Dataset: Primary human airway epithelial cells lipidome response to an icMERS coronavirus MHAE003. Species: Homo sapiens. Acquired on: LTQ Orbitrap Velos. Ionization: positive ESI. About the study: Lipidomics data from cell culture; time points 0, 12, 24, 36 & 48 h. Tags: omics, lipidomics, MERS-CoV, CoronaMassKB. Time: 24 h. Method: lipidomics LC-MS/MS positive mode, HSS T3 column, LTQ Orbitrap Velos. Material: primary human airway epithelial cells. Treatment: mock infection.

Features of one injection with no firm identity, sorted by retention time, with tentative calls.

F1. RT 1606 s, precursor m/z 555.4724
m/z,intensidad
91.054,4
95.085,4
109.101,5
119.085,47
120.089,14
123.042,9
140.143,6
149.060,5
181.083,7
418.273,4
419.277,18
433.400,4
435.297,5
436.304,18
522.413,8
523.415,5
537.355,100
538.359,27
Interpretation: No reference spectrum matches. No confident formula. By mass alone: 140.143 C9H18N+, 119.085 C9H11+.

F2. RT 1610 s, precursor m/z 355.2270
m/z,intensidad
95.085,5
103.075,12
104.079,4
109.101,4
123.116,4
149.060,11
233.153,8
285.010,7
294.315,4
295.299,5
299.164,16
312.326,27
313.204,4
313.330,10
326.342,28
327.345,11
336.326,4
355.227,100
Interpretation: Ion C23H31O3+, likely [M+H]+ of C23H30O3; structure open.

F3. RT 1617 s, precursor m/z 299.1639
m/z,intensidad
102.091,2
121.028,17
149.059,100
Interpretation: Ion C19H23O3+, likely [M+H]+ of C19H22O3; structure open. Estimated probability 0.72.
Peak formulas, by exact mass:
  149.059 C9H9O2+ (C10H14O lost)
  121.028 C7H5O2+ (C12H18O lost)

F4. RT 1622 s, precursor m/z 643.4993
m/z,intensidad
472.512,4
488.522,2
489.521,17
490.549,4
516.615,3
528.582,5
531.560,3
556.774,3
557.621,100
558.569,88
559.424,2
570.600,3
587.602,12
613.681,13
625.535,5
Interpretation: Likely inorganic or metal-containing ion. This scan alone may not settle the call. Estimated probability 0.74.

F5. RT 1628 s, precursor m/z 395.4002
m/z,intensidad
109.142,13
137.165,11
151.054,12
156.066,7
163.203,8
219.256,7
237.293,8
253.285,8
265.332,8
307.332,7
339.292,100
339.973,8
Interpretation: Ion formula probably C25H51N2O+. This scan alone may not settle the call. Some main peaks are unassigned, so the spectrum may be mixed.

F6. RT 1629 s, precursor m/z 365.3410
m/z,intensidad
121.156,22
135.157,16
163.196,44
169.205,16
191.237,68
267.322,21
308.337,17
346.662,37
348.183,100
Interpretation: The ion is C24H45O2+. This scan alone may not settle the call. Some main peaks are unassigned, so the spectrum may be mixed.

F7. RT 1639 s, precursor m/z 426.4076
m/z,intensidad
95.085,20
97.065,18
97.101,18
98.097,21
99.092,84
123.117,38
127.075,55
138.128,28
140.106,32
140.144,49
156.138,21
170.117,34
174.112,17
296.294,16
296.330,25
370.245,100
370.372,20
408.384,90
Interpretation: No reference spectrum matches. No confident formula. By mass alone: 140.144 C9H18N+, 138.128 C9H16N+, 123.117 C9H15+, 99.092 C5H11N2+, 98.097 C6H12N+, 97.101 C7H13+, 95.085 C7H11+.

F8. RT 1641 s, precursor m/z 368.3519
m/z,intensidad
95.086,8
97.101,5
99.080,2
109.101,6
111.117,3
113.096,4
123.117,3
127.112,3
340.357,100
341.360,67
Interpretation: Ion C23H46NO2+, likely [M+H]+ of C23H45NO2; structure open. Estimated probability 0.71.
Ranked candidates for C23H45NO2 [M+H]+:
  CCCCCCCCCCCCCCCCCCCCCC(=O)NC=O (in silico): 10%
  other: 90%
Peak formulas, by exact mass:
  340.357 C22H46NO+ (CO lost)
  109.101 C8H13+
  97.101 C7H13+
  95.086 C7H11+

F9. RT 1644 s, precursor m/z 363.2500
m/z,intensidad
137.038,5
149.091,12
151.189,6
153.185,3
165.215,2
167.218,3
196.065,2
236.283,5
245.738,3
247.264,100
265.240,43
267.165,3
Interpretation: The ion is C22H35O4+. This scan alone may not settle the call. Some main peaks are unassigned, so the spectrum may be mixed.

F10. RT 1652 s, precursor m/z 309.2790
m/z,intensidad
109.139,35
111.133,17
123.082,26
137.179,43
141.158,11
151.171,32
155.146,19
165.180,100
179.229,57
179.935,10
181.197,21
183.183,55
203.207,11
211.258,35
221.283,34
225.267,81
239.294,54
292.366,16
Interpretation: The ion is C20H37O2+. This scan alone may not settle the call. Some main peaks are unassigned, so the spectrum may be mixed.

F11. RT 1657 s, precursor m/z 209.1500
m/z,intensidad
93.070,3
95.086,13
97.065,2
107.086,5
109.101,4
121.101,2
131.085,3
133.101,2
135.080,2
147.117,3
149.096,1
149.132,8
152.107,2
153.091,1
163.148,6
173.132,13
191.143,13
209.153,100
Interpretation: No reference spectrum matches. No confident formula.

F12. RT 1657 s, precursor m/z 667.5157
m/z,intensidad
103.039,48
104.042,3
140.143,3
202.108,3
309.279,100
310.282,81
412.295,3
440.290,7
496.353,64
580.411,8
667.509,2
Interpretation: Likely inorganic or metal-containing ion. This scan alone may not settle the call. Estimated probability 0.77.

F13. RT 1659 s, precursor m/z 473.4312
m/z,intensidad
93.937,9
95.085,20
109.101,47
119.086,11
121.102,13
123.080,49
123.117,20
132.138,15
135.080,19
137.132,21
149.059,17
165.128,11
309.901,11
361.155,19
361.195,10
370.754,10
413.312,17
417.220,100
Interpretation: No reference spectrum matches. No confident formula. By mass alone: 132.138 C7H18NO+, 123.117 C9H15+, 119.086 C9H11+, 109.101 C8H13+, 95.085 C7H11+.

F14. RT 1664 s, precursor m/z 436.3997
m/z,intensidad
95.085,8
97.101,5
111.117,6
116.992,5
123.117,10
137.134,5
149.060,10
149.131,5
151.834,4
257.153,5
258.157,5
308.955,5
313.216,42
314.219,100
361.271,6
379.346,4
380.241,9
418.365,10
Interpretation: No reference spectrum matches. No confident formula. By mass alone: 123.117 C9H15+, 111.117 C8H15+, 97.101 C7H13+, 95.085 C7H11+.

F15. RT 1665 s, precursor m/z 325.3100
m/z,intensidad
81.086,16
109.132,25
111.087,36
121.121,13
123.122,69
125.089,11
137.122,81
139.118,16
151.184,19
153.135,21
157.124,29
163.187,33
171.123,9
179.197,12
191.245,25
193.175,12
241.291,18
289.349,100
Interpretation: The ion is C21H41O2+. This scan alone may not settle the call. Some main peaks are unassigned, so the spectrum may be mixed.

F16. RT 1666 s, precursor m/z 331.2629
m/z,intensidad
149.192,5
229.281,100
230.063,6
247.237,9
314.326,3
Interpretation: The ion is C22H35O2+. This scan alone may not settle the call. Some main peaks are unassigned, so the spectrum may be mixed.

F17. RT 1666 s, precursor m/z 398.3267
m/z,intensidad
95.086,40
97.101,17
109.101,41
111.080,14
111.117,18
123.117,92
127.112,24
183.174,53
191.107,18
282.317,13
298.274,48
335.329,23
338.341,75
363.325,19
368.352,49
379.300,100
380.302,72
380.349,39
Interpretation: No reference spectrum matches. No confident formula. By mass alone: 123.117 C9H15+, 111.117 C8H15+, 109.101 C8H13+, 97.101 C7H13+, 95.086 C7H11+.

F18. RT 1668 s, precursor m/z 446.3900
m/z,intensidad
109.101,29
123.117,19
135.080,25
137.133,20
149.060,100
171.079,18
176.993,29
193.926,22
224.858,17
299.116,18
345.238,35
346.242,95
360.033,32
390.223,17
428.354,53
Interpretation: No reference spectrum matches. No confident formula. By mass alone: 137.133 C10H17+, 123.117 C9H15+, 109.101 C8H13+.

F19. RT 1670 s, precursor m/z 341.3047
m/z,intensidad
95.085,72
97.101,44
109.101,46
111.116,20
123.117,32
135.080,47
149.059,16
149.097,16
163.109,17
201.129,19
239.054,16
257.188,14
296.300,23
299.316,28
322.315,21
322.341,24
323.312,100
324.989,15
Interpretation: Ion formula probably C21H41O3+.

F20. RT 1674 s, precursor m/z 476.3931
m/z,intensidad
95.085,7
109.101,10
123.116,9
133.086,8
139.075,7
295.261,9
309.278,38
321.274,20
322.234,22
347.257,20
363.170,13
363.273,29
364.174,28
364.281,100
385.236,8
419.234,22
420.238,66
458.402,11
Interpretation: Ion formula probably C26H54NO6+. This scan alone may not settle the call.

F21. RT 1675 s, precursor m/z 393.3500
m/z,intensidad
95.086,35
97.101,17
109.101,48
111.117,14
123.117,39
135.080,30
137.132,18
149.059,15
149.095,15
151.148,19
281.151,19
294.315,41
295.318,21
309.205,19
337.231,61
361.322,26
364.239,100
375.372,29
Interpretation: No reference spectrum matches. No confident formula. By mass alone: 151.148 C11H19+, 137.132 C10H17+, 123.117 C9H15+, 111.117 C8H15+, 109.101 C8H13+, 97.101 C7H13+, 95.086 C7H11+.

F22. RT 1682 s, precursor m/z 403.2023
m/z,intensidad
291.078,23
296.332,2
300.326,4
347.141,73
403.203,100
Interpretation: Ion formula probably C23H32O4P+. Estimated probability 0.67.
Ranked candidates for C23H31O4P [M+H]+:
  Cc1cc2c(c(C(C)(C)C)c1)OP(=O)(O)Oc1c(cc(C)cc1C(C)(C)C)C2: 46%
  other: 54%
Peak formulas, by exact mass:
  403.203 precursor
  347.141 C19H24O4P+ (C4H8 lost)
  291.078 C15H16O4P+ (C8H16 lost)

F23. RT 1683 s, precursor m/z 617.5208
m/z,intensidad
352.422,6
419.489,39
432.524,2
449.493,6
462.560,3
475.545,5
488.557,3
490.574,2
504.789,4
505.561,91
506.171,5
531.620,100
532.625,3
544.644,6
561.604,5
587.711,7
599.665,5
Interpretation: Likely inorganic or metal-containing ion. This scan alone may not settle the call. Estimated probability 0.78.

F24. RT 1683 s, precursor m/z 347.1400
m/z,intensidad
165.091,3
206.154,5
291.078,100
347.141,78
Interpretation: Ion formula probably C19H24O4P+. Possibly formed in the source. Estimated probability 0.57.
Peak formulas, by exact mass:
  347.141 precursor
  291.078 C15H16O4P+ (C4H8 lost)

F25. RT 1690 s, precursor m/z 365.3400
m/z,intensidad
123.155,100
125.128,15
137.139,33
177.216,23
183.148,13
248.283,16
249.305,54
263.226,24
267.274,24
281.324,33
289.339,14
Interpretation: The ion is C24H45O2+. This scan alone may not settle the call. Some main peaks are unassigned, so the spectrum may be mixed.
